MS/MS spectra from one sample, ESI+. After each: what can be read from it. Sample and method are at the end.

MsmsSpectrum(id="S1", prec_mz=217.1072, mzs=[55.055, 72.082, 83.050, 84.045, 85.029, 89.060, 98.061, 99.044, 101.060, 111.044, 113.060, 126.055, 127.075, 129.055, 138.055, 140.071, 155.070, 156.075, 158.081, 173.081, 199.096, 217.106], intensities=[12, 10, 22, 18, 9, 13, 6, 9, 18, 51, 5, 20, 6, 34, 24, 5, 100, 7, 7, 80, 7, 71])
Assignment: By mass alone: 101.060 C5H9O2+, 98.061 C5H8NO+, 89.060 C4H9O2+, 85.029 C4H5O2+, 84.045 C4H6NO+, 83.050 C5H7O+, 72.082 C4H10N+, 55.055 C4H7+. RT 1.4 min.

MsmsSpectrum(id="S2", prec_mz=245.1134, mzs=[70.066, 72.082, 84.045, 111.044, 116.071, 126.055, 130.050, 138.055, 146.081, 152.070, 154.085, 168.065, 182.081, 186.100, 197.992, 198.992, 199.988, 200.092, 210.076, 228.086, 230.090, 245.113], intensities=[34, 13, 24, 6, 81, 7, 6, 8, 6, 15, 6, 7, 7, 18, 10, 7, 6, 22, 8, 25, 13, 100], assignment=["C4H8N+ (loss of C6H9NO5)", "C4H10N+ (loss of C6H7NO5)", "C4H6NO+ (loss of C6H11NO4)", "C6H7O2+ (loss of C4H10N2O3)", "C5H10NO2+ (loss of C5H7NO3)", "C6H8NO2+ (loss of C4H9NO3)", "C5H8NO3+ (loss of C5H9NO2)", "C7H8NO2+ (loss of C3H9NO3)", "", "", "", "", "", "", "", "", "", "", "", "", "", "C10H17N2O5+ (precursor)"])
Assignment: [M+H]+ of C10H16N2O5; best candidate, uncertain: Palythine, COC1=C(NCC(=O)O)CC(O)(CO)CC1=N. Class: Carboxylic acids and derivatives. This scan alone may not settle the call. (p = 0.70). RT 1.4 min.
Chance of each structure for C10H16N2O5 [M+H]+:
- 70% Palythine, COC1=C(NCC(=O)O)CC(O)(CO)CC1=N
- 30% something else

MsmsSpectrum(id="S3", prec_mz=202.1806, mzs=[60.045, 62.061, 75.045, 83.050, 84.045, 84.082, 85.066, 86.061, 86.097, 99.045, 100.025, 102.092, 110.061, 111.045, 113.060, 118.035, 126.092, 128.071, 142.087, 179.980, 197.991, 202.180], intensities=[3, 17, 5, 5, 7, 6, 4, 4, 4, 5, 12, 45, 4, 5, 4, 7, 7, 9, 8, 8, 15, 100], assignment=["C2H6NO+ (loss of C9H18O)", "C2H8NO+ (loss of C9H16O)", "C3H7O2+ (loss of C8H17N)", "C5H7O+ (loss of C6H17NO)", "C4H6NO+ (loss of C7H18O)", "C5H10N+ (loss of C6H14O2)", "C5H9O+ (loss of C6H15NO)", "C4H8NO+ (loss of C7H16O)", "C5H12N+ (loss of C6H12O2)", "C5H7O2+ (loss of C6H17N)", "", "C5H12NO+ (loss of C6H12O)", "", "", "", "", "", "", "", "", "", "C11H24NO2+ (precursor)"])
Assignment: C11H24NO2+; most likely C11H23NO2 as [M+H]+. No structure assigned. (p = 0.73). RT 1.6 min.
Chance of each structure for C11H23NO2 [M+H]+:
- 18% 4-Hydroxy-1-(2-hydroxyethyl)-2,2,6,6-tetramethylpiperidine, CC1(C)CC(O)CC(C)(C)N1CCO
- 82% something else

MsmsSpectrum(id="S4", prec_mz=472.1936, mzs=[126.055, 149.071, 150.080, 152.071, 163.088, 164.071, 165.103, 166.087, 180.103, 186.077, 204.088, 209.093, 210.077, 224.092, 227.102, 245.114, 246.099, 404.149, 436.172, 454.183, 455.189, 472.195], intensities=[7, 7, 13, 13, 18, 25, 17, 11, 12, 8, 8, 100, 7, 7, 21, 66, 11, 14, 24, 72, 14, 43], assignment=["C6H8NO2+", "C8H9N2O+", "C8H10N2O+•", "C8H10NO2+", "C9H11N2O+", "C9H10NO2+", "C9H13N2O+", "C9H12NO2+", "C10H14NO2+", "C8H12NO4+", "C8H14NO5+", "C10H13N2O3+", "C10H12NO4+", "C11H14NO4+", "", "C10H17N2O5+", "C10H16NO6+", "C19H22N3O7+ (loss of CH8O3)", "", "C20H28N3O9+ (loss of H2O)", "", "C20H30N3O10+ (precursor)"])
Assignment: Tentative composition C20H30N3O10+. (p = 0.64). RT 1.7 min.

MsmsSpectrum(id="S5", prec_mz=217.1077, mzs=[55.055, 72.082, 83.050, 84.045, 85.029, 89.061, 98.061, 99.045, 101.061, 111.045, 126.056, 129.055, 137.060, 138.055, 140.071, 143.118, 155.071, 158.082, 168.066, 173.082, 199.096, 217.107], intensities=[11, 10, 20, 25, 18, 12, 10, 9, 17, 52, 28, 33, 7, 37, 7, 11, 100, 8, 7, 72, 8, 61], assignment=["C4H7+ (loss of C6H10O5)", "", "C5H7O+ (loss of C5H10O4)", "", "C4H5O2+ (loss of C6H12O3)", "C4H9O2+ (loss of C6H8O3)", "", "C5H7O2+ (loss of C5H10O3)", "C5H9O2+ (loss of C5H8O3)", "C6H7O2+ (loss of C4H10O3)", "", "C6H9O3+ (loss of C4H8O2)", "C8H9O2+ (loss of C2H8O3)", "", "", "", "C8H11O3+ (loss of C2H6O2)", "", "", "C8H13O4+ (loss of C2H4O)", "", "C10H17O5+ (precursor)"])
Assignment: Tentative composition C10H17O5+. (p = 0.66). RT 1.7 min.

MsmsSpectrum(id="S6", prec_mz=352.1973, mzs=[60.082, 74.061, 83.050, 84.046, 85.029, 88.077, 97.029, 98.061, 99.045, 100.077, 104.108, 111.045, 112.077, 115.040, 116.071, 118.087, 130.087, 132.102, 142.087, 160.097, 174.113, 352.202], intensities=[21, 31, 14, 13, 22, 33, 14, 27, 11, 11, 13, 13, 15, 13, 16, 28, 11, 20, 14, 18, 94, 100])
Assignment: Tentative formulas, best first: C15H30NO8+ (95% of fragment height). If C15H30NO8+: main product ions: 174.113 C8H16NO3+, 160.097 C7H14NO3+, 142.087 C7H12NO2+, 132.102 C6H14NO2+, 130.087 C6H12NO2+, 118.087 C5H12NO2+, 116.071 C5H10NO2+, 115.040 C5H7O3+, 112.077 C6H10NO+, 111.045 C6H7O2+, 104.108 C5H14NO+, 100.077 C5H10NO+, 99.045 C5H7O2+, 98.061 C5H8NO+, 97.029 C5H5O2+, 88.077 C4H10NO+, 85.029 C4H5O2+, 84.046 C4H6NO+, 83.050 C5H7O+, 74.061 C3H8NO+, 60.082 C3H10N+. RT 1.7 min.

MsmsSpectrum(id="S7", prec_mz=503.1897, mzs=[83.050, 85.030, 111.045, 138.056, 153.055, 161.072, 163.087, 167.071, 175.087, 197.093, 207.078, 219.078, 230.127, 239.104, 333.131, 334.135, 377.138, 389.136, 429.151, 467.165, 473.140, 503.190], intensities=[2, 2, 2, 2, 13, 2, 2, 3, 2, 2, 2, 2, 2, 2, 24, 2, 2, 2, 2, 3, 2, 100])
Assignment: By mass alone: 138.056 C7H8NO2+, 111.045 C6H7O2+, 85.030 C4H5O2+, 83.050 C5H7O+. RT 1.7 min.

MsmsSpectrum(id="S8", prec_mz=252.0739, mzs=[119.035, 127.040, 136.062, 148.063, 162.078, 163.082, 188.057, 192.052, 206.068, 234.062, 252.073], intensities=[3, 3, 36, 5, 60, 3, 20, 34, 21, 17, 100], assignment=["C4H7O4+ (loss of C5H3N5)", "C6H7O3+ (loss of C3H3N5O)", "C5H6N5+ (loss of C4H4O4)", "C6H6N5+ (loss of C3H4O4)", "C7H8N5+ (loss of C2H2O4)", "", "C8H6N5O+ (loss of CH2O2 + H2O)", "C7H6N5O2+ (loss of C2H4O2)", "C8H8N5O2+ (loss of CH2O2)", "", "C9H10N5O4+ (precursor)"])
Assignment: [M+H]+ of C9H9N5O4; best candidate, uncertain: 2-(9H-purin-6-ylamino)butanedioic acid, O=C(O)CC(Nc1ncnc2[nH]cnc12)C(=O)O. Class: Carboxylic acids and derivatives. (p = 0.69). RT 1.7 min.
Chance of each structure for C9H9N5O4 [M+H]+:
- 69% 2-(9H-purin-6-ylamino)butanedioic acid, O=C(O)CC(Nc1ncnc2[nH]cnc12)C(=O)O
- 31% something else

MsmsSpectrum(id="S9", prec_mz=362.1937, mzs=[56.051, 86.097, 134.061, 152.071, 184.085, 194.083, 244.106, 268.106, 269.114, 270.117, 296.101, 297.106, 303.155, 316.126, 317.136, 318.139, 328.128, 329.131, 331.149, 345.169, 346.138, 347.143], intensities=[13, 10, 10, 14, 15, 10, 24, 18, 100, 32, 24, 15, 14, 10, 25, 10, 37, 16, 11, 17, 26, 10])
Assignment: Probably not a sample metabolite as such: calcium adduct ion, CaC15H34N2O3S+. (p = 0.67). RT 1.8 min.

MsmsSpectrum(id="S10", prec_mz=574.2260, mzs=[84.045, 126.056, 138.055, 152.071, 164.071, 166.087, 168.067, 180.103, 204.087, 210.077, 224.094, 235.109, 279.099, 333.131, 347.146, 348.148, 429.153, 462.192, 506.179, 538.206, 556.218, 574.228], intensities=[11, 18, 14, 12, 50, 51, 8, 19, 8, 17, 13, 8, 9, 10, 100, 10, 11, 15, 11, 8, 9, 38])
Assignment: Tentative formulas, best first: C24H36N3O13+ (100% of fragment height). By mass alone: 168.067 C8H10NO3+, 126.056 C6H8NO2+, 84.045 C4H6NO+. RT 1.8 min.

MsmsSpectrum(id="S11", prec_mz=242.1874, mzs=[58.066, 69.035, 70.066, 72.082, 83.050, 84.046, 84.082, 85.077, 86.061, 86.097, 97.030, 98.061, 114.056, 114.092, 128.072, 129.103, 197.130, 198.161, 224.090, 224.131, 225.125, 242.188], intensities=[3, 3, 5, 4, 3, 3, 3, 5, 2, 4, 2, 3, 2, 9, 2, 11, 2, 13, 2, 3, 3, 100], assignment=["C3H8N+ (loss of C9H16N2O2)", "C4H5O+ (loss of C8H19N3O)", "C4H8N+ (loss of C8H16N2O2)", "C4H10N+ (loss of C8H14N2O2)", "C5H7O+ (loss of C7H17N3O)", "C4H6NO+ (loss of C8H18N2O)", "C5H10N+ (loss of C7H14N2O2)", "C4H9N2+ (loss of C8H15NO2)", "C4H8NO+ (loss of C8H16N2O)", "C5H12N+ (loss of C7H12N2O2)", "C5H5O2+ (loss of C7H19N3)", "C5H8NO+ (loss of C7H16N2O)", "C5H8NO2+ (loss of C7H16N2)", "C6H12NO+ (loss of C6H12N2O)", "C6H10NO2+ (loss of C6H14N2)", "C6H13N2O+ (loss of C6H11NO)", "C10H17N2O2+ (loss of C2H7N)", "C10H20N3O+ (loss of C2H4O)", "", "", "", "C12H24N3O2+ (precursor)"])
Assignment: Tentative composition C12H24N3O2+. This spectrum alone may not be enough to confirm it. (p = 0.61). RT 1.8 min.

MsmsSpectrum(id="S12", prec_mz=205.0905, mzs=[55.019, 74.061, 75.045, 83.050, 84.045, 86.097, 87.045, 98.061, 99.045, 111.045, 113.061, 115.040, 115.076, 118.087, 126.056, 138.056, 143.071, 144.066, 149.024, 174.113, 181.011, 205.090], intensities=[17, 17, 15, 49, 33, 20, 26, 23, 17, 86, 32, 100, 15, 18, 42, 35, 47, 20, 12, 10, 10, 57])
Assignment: Tentative composition C8H14NO5+. What was isolated is the M+1 isotope of that ion. (p = 0.87). RT 1.8 min.

MsmsSpectrum(id="S13", prec_mz=321.1671, mzs=[58.066, 60.046, 70.066, 74.061, 83.050, 84.045, 85.030, 86.061, 98.061, 99.045, 110.061, 111.045, 116.071, 126.056, 128.071, 134.061, 152.072, 162.113, 166.087, 194.081, 290.161, 303.160], intensities=[53, 62, 48, 60, 43, 74, 68, 45, 41, 42, 48, 42, 44, 51, 41, 42, 50, 72, 42, 54, 100, 67], assignment=["C3H8N+", "C2H6NO+", "C4H8N+", "C3H8NO+", "C5H7O+", "C4H6NO+", "C4H5O2+", "C4H8NO+", "C5H8NO+", "C5H7O2+", "C6H8NO+", "C6H7O2+", "C5H10NO2+", "C6H8NO2+ (loss of C7H17NO5)", "C6H10NO2+ (loss of C7H15NO5)", "C8H8NO+ (loss of C5H17NO6)", "C8H10NO2+ (loss of C5H15NO5)", "C7H16NO3+ (loss of C6H9NO4)", "C9H12NO2+ (loss of C4H13NO5)", "", "", ""])
Assignment: The ion is C13H25N2O7+. Another ion of the same compound would help confirm this. (p = 0.97). RT 1.8 min.

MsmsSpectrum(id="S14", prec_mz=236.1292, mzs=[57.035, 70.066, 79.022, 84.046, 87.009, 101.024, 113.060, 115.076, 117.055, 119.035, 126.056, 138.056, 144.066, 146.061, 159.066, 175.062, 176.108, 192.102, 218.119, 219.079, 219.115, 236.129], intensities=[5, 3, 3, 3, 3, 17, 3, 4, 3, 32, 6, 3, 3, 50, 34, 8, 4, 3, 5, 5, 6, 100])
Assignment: Tentative composition C13H18NO3+. RT 1.9 min.

MsmsSpectrum(id="S15", prec_mz=254.1396, mzs=[70.066, 72.082, 83.050, 84.082, 119.035, 120.081, 121.085, 123.081, 135.045, 136.076, 149.060, 180.103, 194.119, 195.114, 208.135, 223.109, 235.109, 236.092, 236.130, 237.089, 237.126, 254.140], intensities=[4, 3, 5, 3, 3, 15, 3, 3, 3, 3, 3, 3, 4, 15, 3, 3, 3, 6, 4, 4, 3, 100], assignment=["C4H8N+ (loss of C9H12O4)", "C4H10N+ (loss of C9H10O4)", "C5H7O+ (loss of C8H13NO3)", "C5H10N+ (loss of C8H10O4)", "C4H7O4+ (loss of C9H13N)", "C8H10N+ (loss of C5H10O4)", "", "", "C8H7O2+ (loss of C5H13NO2)", "C8H10NO+ (loss of C5H10O3)", "C9H9O2+ (loss of C4H11NO2)", "C10H14NO2+ (loss of C3H6O2)", "C11H16NO2+ (loss of C2H4O2)", "", "C12H18NO2+ (loss of CH2O2)", "", "", "", "C13H18NO3+ (loss of H2O)", "", "", "C13H20NO4+ (precursor)"])
Assignment: C13H20NO4+; most likely C13H19NO4 as [M+H]+. No structure assigned. (p = 0.79). RT 1.9 min.

MsmsSpectrum(id="S16", prec_mz=166.0871, mzs=[67.055, 79.055, 84.961, 93.071, 95.050, 99.081, 102.971, 107.050, 107.086, 120.081, 120.982, 121.066, 121.084, 124.076, 125.071, 135.081, 136.076, 138.056, 142.968, 148.076, 149.060, 166.087], intensities=[5, 6, 21, 5, 5, 8, 10, 6, 5, 54, 12, 7, 6, 5, 5, 5, 14, 7, 19, 25, 5, 100], assignment=["C5H7+ (loss of C4H5NO2)", "C6H7+ (loss of C3H5NO2)", "", "C7H9+ (loss of C2H3NO2)", "C6H7O+ (loss of C3H5NO)", "C6H11O+ (loss of C3HNO)", "", "C7H7O+ (loss of C2H5NO)", "C8H11+ (loss of CHNO2)", "C8H10N+ (loss of CH2O2)", "", "C8H9O+ (loss of CH3NO)", "", "C7H10NO+ (loss of C2H2O)", "", "", "C8H10NO+ (loss of CH2O)", "C7H8NO2+ (loss of C2H4)", "", "C9H10NO+ (loss of H2O)", "C9H9O2+ (loss of NH3)", "C9H12NO2+ (precursor)"])
Assignment: C9H12NO2+; most likely C9H11NO2 as [M+H]+. No structure assigned. (p = 0.86). RT 1.9 min.

MsmsSpectrum(id="S17", prec_mz=486.2101, mzs=[84.046, 126.056, 149.071, 163.087, 208.085, 221.093, 223.108, 224.112, 227.103, 241.119, 259.130, 386.195, 450.193, 453.179, 468.200, 469.203, 486.212], intensities=[5, 6, 8, 14, 14, 5, 100, 7, 10, 14, 17, 4, 7, 6, 49, 6, 52], assignment=["C4H6NO+", "C6H8NO2+", "C8H9N2O+", "C9H11N2O+", "C10H12N2O3+•", "C11H13N2O3+", "C11H15N2O3+", "", "C10H15N2O4+", "C11H17N2O4+", "C11H19N2O5+", "C17H28N3O7+ (loss of C4H4O3)", "", "", "C21H30N3O9+ (loss of H2O)", "", "C21H32N3O10+ (precursor)"])
Assignment: Tentative composition C21H32N3O10+. (p = 0.59). RT 1.9 min.

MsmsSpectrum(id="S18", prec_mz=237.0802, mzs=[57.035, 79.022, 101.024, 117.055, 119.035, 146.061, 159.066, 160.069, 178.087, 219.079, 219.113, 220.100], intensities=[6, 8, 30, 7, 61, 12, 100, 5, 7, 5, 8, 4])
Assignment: Tentative formulas, best first: C9H17O5S+ (56% of fragment height). If right, neutral C9H16O5S, [M+H]+. If C9H17O5S+: main product ions: 159.066 C7H11O4+, 119.035 C4H7O4+, 117.055 C5H9O3+, 101.024 C4H5O3+, 79.022 C2H7OS+, 57.035 C3H5O+. RT 1.9 min.

MsmsSpectrum(id="S19", prec_mz=264.1242, mzs=[70.066, 83.050, 84.045, 84.082, 85.030, 86.061, 86.097, 98.061, 110.061, 111.045, 128.071, 202.123, 204.103, 205.098, 218.118, 219.114, 220.134, 232.119, 246.077, 246.113, 247.109, 264.125], intensities=[2, 2, 2, 2, 2, 2, 2, 2, 2, 2, 2, 3, 2, 2, 3, 2, 5, 2, 2, 4, 9, 100], assignment=["C4H8N+ (loss of C10H10O4)", "C5H7O+ (loss of C9H11NO3)", "C4H6NO+ (loss of C10H12O3)", "C5H10N+ (loss of C9H8O4)", "C4H5O2+ (loss of C10H13NO2)", "C4H8NO+ (loss of C10H10O3)", "C5H12N+ (loss of C9H6O4)", "C5H8NO+ (loss of C9H10O3)", "C6H8NO+ (loss of C8H10O3)", "C6H7O2+ (loss of C8H11NO2)", "C6H10NO2+ (loss of C8H8O2)", "C13H16NO+ (loss of CH2O3)", "C12H14NO2+ (loss of C2H4O2)", "", "C13H16NO2+ (loss of CH2O2)", "", "C13H18NO2+ (loss of CO2)", "", "", "C14H16NO3+ (loss of H2O)", "", "C14H18NO4+ (precursor)"])
Assignment: The ion is C14H18NO4+. (p = 0.99). RT 2.0 min.

MsmsSpectrum(id="S20", prec_mz=366.2141, mzs=[60.082, 70.066, 71.050, 83.050, 84.045, 85.029, 87.045, 88.077, 98.061, 99.045, 111.045, 112.077, 124.076, 126.056, 129.055, 132.103, 138.056, 168.066, 174.113, 188.129, 348.123, 349.105], intensities=[37, 28, 25, 37, 30, 47, 25, 69, 44, 30, 27, 32, 34, 41, 24, 30, 59, 33, 100, 63, 24, 47], assignment=["C3H10N+", "C4H8N+", "C4H7O+", "C5H7O+", "C4H6NO+", "C4H5O2+", "C4H7O2+", "C4H10NO+", "C5H8NO+", "C5H7O2+", "C6H7O2+", "C6H10NO+", "C7H10NO+", "C6H8NO2+", "C6H9O3+", "C6H14NO2+", "C7H8NO2+", "C8H10NO3+ (loss of C8H22O5)", "C8H16NO3+ (loss of C8H16O5)", "C9H18NO3+ (loss of C7H14O5)", "", ""])
Assignment: C16H32NO8+; most likely C16H31NO8 as [M+H]+. No structure assigned. (p = 0.86). RT 2.0 min.

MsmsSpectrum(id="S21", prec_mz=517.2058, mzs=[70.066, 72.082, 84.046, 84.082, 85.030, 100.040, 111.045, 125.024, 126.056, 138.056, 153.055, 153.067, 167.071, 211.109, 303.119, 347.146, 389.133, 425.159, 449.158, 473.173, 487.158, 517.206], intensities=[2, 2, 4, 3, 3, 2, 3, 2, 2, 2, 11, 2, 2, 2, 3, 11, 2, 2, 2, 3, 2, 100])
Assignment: Likely metal adduct ion. (p = 0.56). RT 2.0 min.

MsmsSpectrum(id="S22", prec_mz=336.2031, mzs=[58.066, 70.066, 72.082, 74.061, 83.051, 84.046, 85.030, 99.045, 110.061, 111.045, 120.082, 126.056, 138.056, 144.103, 160.098, 162.113, 176.129, 304.176, 318.022, 319.093, 319.132, 319.169], intensities=[15, 9, 6, 9, 6, 10, 8, 8, 6, 7, 6, 6, 7, 15, 8, 100, 6, 46, 10, 8, 17, 9], assignment=["C3H8N+", "C4H8N+", "C4H10N+", "C3H8NO+", "C5H7O+", "C4H6NO+", "C4H5O2+", "C5H7O2+", "C6H8NO+", "C6H7O2+", "C8H10N+", "C6H8NO2+", "C7H8NO2+ (loss of C8H22O5)", "C7H14NO2+ (loss of C8H16O5)", "C7H14NO3+ (loss of C8H16O4)", "C7H16NO3+ (loss of C8H14O4)", "C8H18NO3+ (loss of C7H12O4)", "C14H26NO6+ (loss of CH4O)", "", "", "", ""])
Assignment: C15H30NO7+; most likely C15H29NO7 as [M+H]+. No structure assigned. (p = 0.73). RT 2.0 min.

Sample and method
Source given for the study: environmental samples
Sample: extract: PPL solid-phase extraction; material: algae extract 45% in marine DOM; method: laboratory 12
Project: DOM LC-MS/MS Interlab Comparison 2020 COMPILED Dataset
